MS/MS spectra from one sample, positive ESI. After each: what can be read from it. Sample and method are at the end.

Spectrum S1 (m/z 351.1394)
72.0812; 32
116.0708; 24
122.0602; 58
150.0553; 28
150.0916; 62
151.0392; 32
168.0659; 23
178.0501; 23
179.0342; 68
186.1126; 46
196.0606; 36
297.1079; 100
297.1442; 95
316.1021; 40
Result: C13H23N2O9+; most likely C13H22N2O9 as [M+H]+. No structure assigned. RT = 21 s

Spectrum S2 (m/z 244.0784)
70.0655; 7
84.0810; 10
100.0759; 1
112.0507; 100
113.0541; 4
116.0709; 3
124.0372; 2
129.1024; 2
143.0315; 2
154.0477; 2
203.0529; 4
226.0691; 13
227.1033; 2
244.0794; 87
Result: C8H15NNaO6+; most likely C8H15NO6 as [M+Na]+. No structure assigned. RT = 17 s

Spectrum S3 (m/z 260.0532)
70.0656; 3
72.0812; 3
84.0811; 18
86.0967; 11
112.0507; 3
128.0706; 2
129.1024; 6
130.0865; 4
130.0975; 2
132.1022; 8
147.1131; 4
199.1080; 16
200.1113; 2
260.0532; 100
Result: Tentative composition C8H15KNO6+. Another ion of the same compound would help confirm this. RT = 17 s

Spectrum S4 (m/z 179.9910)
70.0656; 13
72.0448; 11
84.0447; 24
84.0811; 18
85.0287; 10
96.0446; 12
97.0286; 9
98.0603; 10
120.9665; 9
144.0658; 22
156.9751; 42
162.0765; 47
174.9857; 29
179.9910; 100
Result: Tentative composition C5H3NNaO5+. Possibly formed in the source. Some main peaks are unassigned, so the spectrum may be mixed. RT = 15 s

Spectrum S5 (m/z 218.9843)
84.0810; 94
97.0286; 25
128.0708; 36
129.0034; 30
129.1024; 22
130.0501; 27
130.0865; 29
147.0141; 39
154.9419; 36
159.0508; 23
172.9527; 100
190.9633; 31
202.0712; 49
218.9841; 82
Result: Tentative composition C7H4N2NaO3S+. This spectrum alone may not be enough to confirm it. Some main peaks are unassigned, so the spectrum may be mixed. RT = 14 s

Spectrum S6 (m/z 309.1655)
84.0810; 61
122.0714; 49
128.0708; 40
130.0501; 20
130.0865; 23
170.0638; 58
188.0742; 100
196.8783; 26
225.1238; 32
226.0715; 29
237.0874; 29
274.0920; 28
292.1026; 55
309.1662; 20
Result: Ion formula C12H25N2O7+; adduct and structure open. This scan alone may not settle the call. RT = 16 s

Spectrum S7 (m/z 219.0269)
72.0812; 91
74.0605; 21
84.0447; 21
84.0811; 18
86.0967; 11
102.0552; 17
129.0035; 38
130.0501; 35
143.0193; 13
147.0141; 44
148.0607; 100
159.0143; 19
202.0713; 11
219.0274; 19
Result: Fragments with one fitting formula: 130.0501 C5H8NO3+, 84.0447 C4H6NO+, 74.0605 C3H8NO+. Commonly read as 84.0447 (glutamate or glutamine fragment), though other structures fit. RT = 16 s

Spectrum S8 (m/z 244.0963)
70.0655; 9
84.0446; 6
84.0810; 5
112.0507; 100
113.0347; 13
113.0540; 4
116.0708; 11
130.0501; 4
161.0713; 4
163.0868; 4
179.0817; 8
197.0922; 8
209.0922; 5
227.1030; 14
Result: Fragments with one fitting formula: 116.0708 C5H10NO2+, 84.0446 C4H6NO+, 70.0655 C4H8N+. RT = 21 s

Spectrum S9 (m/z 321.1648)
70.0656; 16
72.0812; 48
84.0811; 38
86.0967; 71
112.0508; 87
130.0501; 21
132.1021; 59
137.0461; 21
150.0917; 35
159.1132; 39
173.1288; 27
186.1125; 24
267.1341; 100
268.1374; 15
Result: C13H25N2O7+; most likely C13H24N2O7 as [M+H]+. No structure assigned. This scan alone may not settle the call. RT = 22 s

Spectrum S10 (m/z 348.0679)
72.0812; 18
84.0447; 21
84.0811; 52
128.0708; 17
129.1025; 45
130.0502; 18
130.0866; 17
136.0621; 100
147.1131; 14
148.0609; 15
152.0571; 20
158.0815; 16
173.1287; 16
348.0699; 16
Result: Fragments with one fitting formula: 130.0502 C5H8NO3+, 84.0811 C5H10N+, 84.0447 C4H6NO+. Commonly read as 84.0811 (lysine or pipecolate immonium), 84.0447 (glutamate or glutamine fragment), though other structures fit. RT = 19 s

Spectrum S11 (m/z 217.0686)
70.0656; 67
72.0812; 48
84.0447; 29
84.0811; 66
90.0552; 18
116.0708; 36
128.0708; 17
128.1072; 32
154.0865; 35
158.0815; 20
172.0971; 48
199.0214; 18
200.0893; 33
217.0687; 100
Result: Fragments with one fitting formula: 84.0447 C4H6NO+, 70.0656 C4H8N+. Commonly read as 84.0447 (glutamate or glutamine fragment), 70.0656 (proline immonium), though other structures fit. RT = 19 s

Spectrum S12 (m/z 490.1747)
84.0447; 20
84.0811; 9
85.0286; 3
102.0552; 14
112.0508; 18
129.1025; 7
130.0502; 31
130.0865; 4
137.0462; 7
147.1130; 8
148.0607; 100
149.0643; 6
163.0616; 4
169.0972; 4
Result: Probably not a sample metabolite as such: magnesium adduct ion, MgC17H30N4O11+. RT = 20 s

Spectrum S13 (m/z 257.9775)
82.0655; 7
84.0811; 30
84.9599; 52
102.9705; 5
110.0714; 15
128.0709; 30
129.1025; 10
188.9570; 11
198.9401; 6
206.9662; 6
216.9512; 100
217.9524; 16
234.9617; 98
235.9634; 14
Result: Likely inorganic or metal-containing ion. RT = 14 s

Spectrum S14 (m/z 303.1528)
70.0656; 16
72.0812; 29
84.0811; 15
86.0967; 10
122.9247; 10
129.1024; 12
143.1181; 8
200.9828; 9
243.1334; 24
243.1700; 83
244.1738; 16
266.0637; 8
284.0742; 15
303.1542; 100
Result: Fragments with one fitting formula: 84.0811 C5H10N+, 72.0812 C4H10N+, 70.0656 C4H8N+. Commonly read as 84.0811 (lysine or pipecolate immonium), 70.0656 (proline immonium), though other structures fit. RT = 17 s

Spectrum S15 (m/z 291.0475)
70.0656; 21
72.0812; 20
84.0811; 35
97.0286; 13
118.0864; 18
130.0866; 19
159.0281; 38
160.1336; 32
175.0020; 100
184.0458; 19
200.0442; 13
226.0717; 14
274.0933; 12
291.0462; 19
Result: Fragments with one fitting formula: 84.0811 C5H10N+, 72.0812 C4H10N+, 70.0656 C4H8N+. Commonly read as 84.0811 (lysine or pipecolate immonium), 70.0656 (proline immonium), though other structures fit. RT = 18 s

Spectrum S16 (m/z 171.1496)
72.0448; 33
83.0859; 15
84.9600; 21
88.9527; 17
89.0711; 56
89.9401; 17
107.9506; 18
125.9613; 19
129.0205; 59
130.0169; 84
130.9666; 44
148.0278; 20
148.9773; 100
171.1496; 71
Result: Ion formula C9H19N2O+; adduct and structure open. This scan alone may not settle the call. Some main peaks are unassigned, so the spectrum may be mixed. RT = 13 s

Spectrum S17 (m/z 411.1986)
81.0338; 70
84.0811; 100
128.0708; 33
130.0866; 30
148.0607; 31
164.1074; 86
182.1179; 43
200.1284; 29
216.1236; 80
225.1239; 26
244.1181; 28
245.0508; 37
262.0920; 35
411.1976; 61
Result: Candidate ion formulas, none certain: C16H31N2O10+ (score 0.40, explains 96%). Fragments with one fitting formula: 84.0811 C5H10N+, 81.0338 C5H5O+. Commonly read as 84.0811 (lysine or pipecolate immonium), though other structures fit. RT = 18 s

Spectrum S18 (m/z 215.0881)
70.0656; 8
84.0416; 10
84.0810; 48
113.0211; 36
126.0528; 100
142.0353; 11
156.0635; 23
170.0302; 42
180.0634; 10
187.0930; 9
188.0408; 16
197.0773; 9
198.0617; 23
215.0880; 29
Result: Losses from the precursor: NH3 to 198.0617, C2H7N to 170.0302. RT = 15 s

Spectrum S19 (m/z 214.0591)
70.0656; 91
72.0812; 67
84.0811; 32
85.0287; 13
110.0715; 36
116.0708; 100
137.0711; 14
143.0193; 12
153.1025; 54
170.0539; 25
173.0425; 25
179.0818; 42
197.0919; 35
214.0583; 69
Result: Tentative composition C6H13KN3O3+. This scan alone may not settle the call. RT = 17 s.
Possible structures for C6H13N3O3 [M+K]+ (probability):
Citrulline, NC(=O)NCCCC(N)C(=O)O 0.27
other 0.73

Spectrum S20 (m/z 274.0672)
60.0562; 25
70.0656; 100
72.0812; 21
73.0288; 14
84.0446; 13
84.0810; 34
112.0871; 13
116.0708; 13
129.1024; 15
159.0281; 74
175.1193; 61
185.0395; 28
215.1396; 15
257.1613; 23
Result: Fragments with one fitting formula: 84.0810 C5H10N+, 72.0812 C4H10N+, 70.0656 C4H8N+. Commonly read as 84.0810 (lysine or pipecolate immonium), 70.0656 (proline immonium), though other structures fit. RT = 18 s

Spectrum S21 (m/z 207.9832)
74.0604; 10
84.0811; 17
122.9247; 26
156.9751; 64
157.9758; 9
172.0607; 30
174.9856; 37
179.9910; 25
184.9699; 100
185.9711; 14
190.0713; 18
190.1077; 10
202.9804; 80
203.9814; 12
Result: Unknown. RT = 15 s

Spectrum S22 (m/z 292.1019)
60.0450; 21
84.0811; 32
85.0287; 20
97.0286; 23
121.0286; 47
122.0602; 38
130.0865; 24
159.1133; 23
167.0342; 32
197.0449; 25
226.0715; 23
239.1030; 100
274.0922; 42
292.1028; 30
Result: Ion formula C11H18NO8+; adduct and structure open. RT = 20 s

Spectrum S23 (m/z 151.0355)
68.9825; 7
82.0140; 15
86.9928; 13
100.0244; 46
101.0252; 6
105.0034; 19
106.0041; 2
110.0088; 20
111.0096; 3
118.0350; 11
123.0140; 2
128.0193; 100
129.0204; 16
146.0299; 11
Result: Probably not a sample metabolite as such: magnesium adduct ion, MgC5H7N2O2+. RT = 14 s

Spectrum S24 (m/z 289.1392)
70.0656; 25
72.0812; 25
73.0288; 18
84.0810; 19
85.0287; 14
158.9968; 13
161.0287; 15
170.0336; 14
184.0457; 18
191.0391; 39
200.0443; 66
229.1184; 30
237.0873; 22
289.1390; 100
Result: Tentative composition C12H21N2O6+. This scan alone may not settle the call. RT = 19 s

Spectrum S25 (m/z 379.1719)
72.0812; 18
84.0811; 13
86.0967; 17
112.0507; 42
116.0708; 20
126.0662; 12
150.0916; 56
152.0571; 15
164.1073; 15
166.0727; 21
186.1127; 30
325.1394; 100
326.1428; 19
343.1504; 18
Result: C15H27N2O9+; most likely C15H26N2O9 as [M+H]+. No structure assigned. RT = 23 s.
Possible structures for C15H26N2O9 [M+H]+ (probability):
CC(C)C(NCC1(O)OCC(O)C1O)C(=O)NC(CCC(=O)O)C(=O)O (in silico) 0.17
other 0.83

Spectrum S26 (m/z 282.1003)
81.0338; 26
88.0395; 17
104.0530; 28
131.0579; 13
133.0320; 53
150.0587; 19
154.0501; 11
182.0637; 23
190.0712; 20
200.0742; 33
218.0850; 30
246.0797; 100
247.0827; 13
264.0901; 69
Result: Fragment formulas: 264.0901 C10H18NO5S+, 246.0797 C10H16NO4S+, 133.0320 C5H9O2S+. C10H20NO6S+; most likely C10H19NO6S as [M+H]+. No structure assigned. RT = 22 s.
Possible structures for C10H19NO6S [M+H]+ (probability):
CSCCC(NCC(=O)C(O)C(O)CO)C(=O)O 0.12
other 0.88

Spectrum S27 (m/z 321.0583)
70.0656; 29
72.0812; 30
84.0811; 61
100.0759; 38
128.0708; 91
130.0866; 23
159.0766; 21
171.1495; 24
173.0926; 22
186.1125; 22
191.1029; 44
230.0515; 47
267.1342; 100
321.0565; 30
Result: Fragments with one fitting formula: 84.0811 C5H10N+, 72.0812 C4H10N+, 70.0656 C4H8N+. Commonly read as 84.0811 (lysine or pipecolate immonium), 70.0656 (proline immonium), though other structures fit. RT = 18 s

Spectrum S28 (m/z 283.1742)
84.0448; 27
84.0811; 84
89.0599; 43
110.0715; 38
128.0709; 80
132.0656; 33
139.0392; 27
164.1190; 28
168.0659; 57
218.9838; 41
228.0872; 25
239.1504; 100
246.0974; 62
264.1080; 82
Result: Fragments with one fitting formula: 132.0656 C5H10NO3+, 89.0599 C4H9O2+, 84.0811 C5H10N+. Commonly read as 89.0599 (polyethylene glycol unit), 84.0811 (lysine or pipecolate immonium), though other structures fit. RT = 14 s

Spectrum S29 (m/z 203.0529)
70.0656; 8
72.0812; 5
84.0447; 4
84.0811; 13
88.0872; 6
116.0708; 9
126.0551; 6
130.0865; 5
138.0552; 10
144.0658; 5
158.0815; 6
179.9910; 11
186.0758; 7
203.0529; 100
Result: Fragments with one fitting formula: 84.0447 C4H6NO+. Commonly read as 84.0447 (glutamate or glutamine fragment), though other structures fit. RT = 15 s

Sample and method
Species: Mus musculus
Acquired on: Q Exactive
Sample metadata: method: C18 UHPLC, Q Exactive, positive mode; strain: C57BL/6N; material: feces
Title: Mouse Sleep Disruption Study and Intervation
